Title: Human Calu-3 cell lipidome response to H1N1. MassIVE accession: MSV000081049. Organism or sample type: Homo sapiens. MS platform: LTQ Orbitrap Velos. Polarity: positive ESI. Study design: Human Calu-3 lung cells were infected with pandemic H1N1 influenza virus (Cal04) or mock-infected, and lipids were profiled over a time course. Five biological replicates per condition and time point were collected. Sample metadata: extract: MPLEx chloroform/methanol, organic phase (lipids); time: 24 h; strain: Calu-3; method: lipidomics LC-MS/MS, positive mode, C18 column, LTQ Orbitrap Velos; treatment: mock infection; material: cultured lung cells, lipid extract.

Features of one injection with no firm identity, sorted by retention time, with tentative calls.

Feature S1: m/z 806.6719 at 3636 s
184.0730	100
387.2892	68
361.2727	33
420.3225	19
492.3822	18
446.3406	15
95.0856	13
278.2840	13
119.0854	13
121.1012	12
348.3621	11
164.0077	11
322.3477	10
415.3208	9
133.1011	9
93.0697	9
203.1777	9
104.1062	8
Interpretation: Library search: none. Formula: undetermined. By mass alone: 133.1011 C10H13+, 121.1012 C9H13+, 119.0854 C9H11+, 104.1062 C5H14NO+, 95.0856 C7H11+, 93.0697 C7H9+.

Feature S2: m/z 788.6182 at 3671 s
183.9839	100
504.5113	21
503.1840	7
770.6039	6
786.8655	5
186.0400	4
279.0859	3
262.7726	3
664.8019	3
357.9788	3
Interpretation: Ion formula probably C44H87NO8P+. Some main peaks are unassigned, so the spectrum may be mixed.

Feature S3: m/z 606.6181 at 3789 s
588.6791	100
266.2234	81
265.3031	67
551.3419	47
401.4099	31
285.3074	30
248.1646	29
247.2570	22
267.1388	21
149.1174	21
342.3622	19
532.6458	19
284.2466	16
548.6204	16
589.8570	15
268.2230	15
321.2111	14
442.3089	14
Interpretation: Composition C40H80NO2+; not identified further. A better scan would help confirm this.

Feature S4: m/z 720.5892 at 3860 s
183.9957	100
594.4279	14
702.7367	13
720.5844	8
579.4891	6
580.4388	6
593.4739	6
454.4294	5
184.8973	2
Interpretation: Ion formula probably C40H83NO7P+. A better scan would help confirm this.

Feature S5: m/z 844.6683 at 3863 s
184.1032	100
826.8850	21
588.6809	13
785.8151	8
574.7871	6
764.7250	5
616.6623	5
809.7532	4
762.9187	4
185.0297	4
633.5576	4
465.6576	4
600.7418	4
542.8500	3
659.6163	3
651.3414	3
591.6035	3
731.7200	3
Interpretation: Ion formula probably C48H93NO8P+. The selected precursor is its M+2 isotope peak.

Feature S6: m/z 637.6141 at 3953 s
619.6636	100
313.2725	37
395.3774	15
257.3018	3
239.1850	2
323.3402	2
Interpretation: Ion formula probably C41H81O4+. Some main peaks are unassigned, so the spectrum may be mixed.

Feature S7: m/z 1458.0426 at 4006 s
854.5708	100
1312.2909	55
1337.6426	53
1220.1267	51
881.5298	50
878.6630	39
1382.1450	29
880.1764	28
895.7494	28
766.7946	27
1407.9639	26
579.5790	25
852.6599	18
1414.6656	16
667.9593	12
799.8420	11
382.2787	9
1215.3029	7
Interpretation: Ion formula probably C81H151O17P2+. This ion alone may not settle the call. Some main peaks are unassigned, so the spectrum may be mixed.

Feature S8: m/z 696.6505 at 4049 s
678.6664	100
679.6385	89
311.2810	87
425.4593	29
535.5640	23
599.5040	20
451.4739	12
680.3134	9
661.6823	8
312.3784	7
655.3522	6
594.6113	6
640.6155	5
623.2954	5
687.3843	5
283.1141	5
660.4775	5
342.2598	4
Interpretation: Ion formula probably C43H86NO5+.

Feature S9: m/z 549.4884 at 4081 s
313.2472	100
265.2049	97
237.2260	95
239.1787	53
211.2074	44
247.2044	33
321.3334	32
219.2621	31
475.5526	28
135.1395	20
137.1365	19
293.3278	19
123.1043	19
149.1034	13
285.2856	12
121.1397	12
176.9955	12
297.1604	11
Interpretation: Composition C35H65O4+; not identified further. A better scan would help confirm this.

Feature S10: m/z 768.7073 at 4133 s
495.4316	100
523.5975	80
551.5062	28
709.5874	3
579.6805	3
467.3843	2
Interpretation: Ion formula probably C47H94NO6+.

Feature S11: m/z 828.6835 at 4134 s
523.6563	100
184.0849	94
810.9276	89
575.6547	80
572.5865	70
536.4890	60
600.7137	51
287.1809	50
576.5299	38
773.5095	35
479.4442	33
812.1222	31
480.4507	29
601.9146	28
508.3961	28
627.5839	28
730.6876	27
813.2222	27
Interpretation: Ion formula probably C48H95NO7P+. A better scan would help confirm this.

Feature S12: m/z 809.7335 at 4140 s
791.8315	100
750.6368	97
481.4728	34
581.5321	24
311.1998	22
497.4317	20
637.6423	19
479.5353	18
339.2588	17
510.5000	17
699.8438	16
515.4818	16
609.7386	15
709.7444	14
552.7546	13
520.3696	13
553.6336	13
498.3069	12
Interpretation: Ion formula probably C49H97N2O6+. This ion alone may not settle the call.

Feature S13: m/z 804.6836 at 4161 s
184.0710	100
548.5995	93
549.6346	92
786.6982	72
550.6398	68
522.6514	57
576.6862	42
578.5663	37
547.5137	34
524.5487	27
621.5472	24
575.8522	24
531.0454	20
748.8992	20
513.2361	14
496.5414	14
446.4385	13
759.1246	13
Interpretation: Ion formula probably C46H95NO7P+.

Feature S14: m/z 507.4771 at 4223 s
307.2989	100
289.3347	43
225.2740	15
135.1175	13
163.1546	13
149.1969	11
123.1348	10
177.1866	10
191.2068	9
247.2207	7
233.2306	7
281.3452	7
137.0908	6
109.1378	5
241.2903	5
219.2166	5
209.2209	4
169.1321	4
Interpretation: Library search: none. Formula: undetermined. By mass alone: 163.1546 C6H19N4O+, 135.1175 C10H15+.

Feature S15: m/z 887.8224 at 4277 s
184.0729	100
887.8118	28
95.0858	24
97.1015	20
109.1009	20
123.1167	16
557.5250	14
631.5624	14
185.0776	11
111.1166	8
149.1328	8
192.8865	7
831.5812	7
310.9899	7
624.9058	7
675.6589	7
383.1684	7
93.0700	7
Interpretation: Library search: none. Formula: undetermined. By mass alone: 149.1328 C11H17+, 123.1167 C9H15+, 111.1166 C8H15+, 109.1009 C8H13+, 97.1015 C7H13+, 95.0858 C7H11+, 93.0700 C7H9+.

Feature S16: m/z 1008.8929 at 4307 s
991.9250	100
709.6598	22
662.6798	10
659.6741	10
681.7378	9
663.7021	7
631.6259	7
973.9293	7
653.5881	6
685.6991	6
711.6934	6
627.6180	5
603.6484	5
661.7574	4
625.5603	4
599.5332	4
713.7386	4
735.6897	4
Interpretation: Composition C65H118NO6+; not identified further. A better scan would help confirm this. Some main peaks are unassigned, so the spectrum may be mixed.

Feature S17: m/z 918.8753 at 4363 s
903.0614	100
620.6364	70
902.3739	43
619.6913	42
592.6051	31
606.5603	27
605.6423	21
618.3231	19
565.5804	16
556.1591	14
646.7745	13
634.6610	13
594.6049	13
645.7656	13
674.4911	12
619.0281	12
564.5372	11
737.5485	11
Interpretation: Ion formula probably C59H114NO5+. The selected precursor is its M+2 isotope peak.

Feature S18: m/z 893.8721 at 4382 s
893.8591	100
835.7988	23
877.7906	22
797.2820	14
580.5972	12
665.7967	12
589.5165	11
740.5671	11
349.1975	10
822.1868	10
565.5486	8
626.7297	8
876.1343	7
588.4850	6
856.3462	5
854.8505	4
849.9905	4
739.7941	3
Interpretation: Ion formula probably C57H114NO5+. The selected precursor is its M+1 isotope peak.

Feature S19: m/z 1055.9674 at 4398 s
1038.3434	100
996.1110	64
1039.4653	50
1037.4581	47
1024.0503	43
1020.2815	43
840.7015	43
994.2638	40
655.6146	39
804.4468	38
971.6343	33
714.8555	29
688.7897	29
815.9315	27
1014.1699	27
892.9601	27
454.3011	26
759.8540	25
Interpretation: Ion formula probably C67H127N2O6+. This ion alone may not settle the call.

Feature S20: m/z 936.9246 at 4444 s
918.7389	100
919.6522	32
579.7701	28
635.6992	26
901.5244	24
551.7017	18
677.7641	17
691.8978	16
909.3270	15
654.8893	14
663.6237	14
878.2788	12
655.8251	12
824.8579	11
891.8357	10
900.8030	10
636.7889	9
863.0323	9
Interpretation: Ion formula probably C60H120NO5+. The selected precursor is its M+2 isotope peak.

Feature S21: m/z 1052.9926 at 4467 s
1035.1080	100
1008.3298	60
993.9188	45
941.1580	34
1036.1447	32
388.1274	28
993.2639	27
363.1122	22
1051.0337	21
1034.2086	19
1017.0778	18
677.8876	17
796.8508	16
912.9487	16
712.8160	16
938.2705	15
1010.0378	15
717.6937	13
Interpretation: Ion formula probably C69H130NO5+. This ion alone may not settle the call.

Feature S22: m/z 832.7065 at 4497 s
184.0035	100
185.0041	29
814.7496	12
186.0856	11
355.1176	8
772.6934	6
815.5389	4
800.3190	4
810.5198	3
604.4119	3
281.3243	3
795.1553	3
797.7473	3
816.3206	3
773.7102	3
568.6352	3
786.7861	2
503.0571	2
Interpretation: Ion formula probably C48H97NO7P+. The selected precursor is its M+2 isotope peak.

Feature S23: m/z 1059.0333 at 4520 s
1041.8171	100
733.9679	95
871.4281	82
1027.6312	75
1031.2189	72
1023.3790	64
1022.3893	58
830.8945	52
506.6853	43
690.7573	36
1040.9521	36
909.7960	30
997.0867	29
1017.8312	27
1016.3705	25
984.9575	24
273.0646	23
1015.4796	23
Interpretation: Ion formula probably C69H134NO5+. The selected precursor is its M+2 isotope peak.

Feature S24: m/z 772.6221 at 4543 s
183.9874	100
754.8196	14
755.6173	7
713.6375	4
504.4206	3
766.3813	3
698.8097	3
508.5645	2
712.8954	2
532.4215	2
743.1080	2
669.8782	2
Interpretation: Ion formula probably C44H87NO7P+.

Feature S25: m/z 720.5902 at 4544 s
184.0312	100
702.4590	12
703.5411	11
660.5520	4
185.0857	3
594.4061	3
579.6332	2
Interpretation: Ion formula probably C40H83NO7P+.

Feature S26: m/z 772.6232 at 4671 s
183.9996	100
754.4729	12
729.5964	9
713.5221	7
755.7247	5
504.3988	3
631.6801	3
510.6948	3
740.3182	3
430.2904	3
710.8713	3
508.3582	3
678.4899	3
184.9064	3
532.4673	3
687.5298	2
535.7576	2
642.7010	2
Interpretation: Tentatively the lipid PC O-36:2 (C44H86NO7P, [M+H]+). A better scan would help confirm this.
Assigned peaks: 183.9996 C3H7NO6P+

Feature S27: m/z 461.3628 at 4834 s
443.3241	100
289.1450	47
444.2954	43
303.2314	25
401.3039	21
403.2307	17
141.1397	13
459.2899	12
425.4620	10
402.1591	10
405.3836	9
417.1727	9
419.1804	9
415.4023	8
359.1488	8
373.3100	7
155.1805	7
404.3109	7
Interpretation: Ion formula probably C29H49O4+.
